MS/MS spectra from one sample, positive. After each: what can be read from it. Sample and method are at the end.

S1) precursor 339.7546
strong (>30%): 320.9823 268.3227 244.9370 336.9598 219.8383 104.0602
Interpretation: Likely inorganic or metal-containing ion. (p = 0.65). Eluted at 1635 s. Collision energy 55.

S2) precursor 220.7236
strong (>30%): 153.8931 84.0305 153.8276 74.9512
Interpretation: Likely inorganic or metal-containing ion. (p = 0.65). Eluted at 1645 s. Collision energy 55.

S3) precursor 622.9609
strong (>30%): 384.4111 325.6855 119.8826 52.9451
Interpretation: Likely inorganic or metal-containing ion. (p = 0.65). Eluted at 1659 s. Collision energy 55.

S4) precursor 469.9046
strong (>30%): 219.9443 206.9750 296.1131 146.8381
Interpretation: Likely inorganic or metal-containing ion. (p = 0.65). Eluted at 1673 s. Collision energy 55.

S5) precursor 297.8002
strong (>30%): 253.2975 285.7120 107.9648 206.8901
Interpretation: Likely inorganic or metal-containing ion. (p = 0.65). Eluted at 1675 s. Collision energy 55.

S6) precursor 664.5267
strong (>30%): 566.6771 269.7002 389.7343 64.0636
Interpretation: Likely inorganic or metal-containing ion. (p = 0.65). Eluted at 1721 s. Collision energy 55.

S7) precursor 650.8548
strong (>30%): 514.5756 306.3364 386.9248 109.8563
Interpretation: Likely inorganic or metal-containing ion. (p = 0.65). Eluted at 1724 s. Collision energy 55.

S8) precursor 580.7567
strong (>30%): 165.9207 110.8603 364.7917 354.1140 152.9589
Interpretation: Likely inorganic or metal-containing ion. (p = 0.65). Eluted at 1725 s. Collision energy 55.

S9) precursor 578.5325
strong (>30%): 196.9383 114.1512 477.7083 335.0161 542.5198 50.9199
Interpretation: Likely inorganic or metal-containing ion. (p = 0.65). Eluted at 1743 s. Collision energy 55.

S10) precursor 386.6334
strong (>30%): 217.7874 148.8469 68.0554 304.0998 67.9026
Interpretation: Likely inorganic or metal-containing ion. (p = 0.65). Eluted at 1759 s. Collision energy 55.

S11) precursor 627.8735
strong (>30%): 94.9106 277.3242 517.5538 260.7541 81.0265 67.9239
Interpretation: Likely inorganic or metal-containing ion. (p = 0.65). Eluted at 1761 s. Collision energy 55.

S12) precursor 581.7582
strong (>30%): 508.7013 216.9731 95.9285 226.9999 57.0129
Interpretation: Likely inorganic or metal-containing ion. (p = 0.65). Eluted at 1780 s. Collision energy 55.

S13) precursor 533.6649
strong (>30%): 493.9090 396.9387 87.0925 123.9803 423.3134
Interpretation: Likely inorganic or metal-containing ion. (p = 0.65). Eluted at 1780 s. Collision energy 55.

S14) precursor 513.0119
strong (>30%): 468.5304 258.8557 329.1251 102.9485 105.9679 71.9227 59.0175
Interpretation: Likely inorganic or metal-containing ion. (p = 0.65). Eluted at 1789 s. Collision energy 55.

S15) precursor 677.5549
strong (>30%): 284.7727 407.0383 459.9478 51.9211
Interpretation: Likely inorganic or metal-containing ion. (p = 0.65). Eluted at 1802 s. Collision energy 55.

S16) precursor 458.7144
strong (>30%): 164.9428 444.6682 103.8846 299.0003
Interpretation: Likely inorganic or metal-containing ion. (p = 0.65). Eluted at 1820 s. Collision energy 55.

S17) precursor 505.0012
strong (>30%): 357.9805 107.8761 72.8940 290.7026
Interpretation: Likely inorganic or metal-containing ion. (p = 0.65). Eluted at 1826 s. Collision energy 55.

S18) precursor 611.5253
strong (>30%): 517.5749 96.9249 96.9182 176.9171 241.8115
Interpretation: Likely inorganic or metal-containing ion. (p = 0.65). Eluted at 1828 s. Collision energy 55.

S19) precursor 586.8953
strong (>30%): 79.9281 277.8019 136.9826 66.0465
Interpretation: Likely inorganic or metal-containing ion. (p = 0.65). Eluted at 1839 s. Collision energy 55.

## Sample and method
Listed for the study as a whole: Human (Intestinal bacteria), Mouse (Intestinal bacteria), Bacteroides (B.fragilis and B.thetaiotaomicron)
Mass spectrometer: Thermo Q-Exactive HF
Time: 24 h
Method: Fmoc-derivatization-LC-HRMS
Material: culture medium supernatant
Treatment: 13C-labelled inulin tracer
Data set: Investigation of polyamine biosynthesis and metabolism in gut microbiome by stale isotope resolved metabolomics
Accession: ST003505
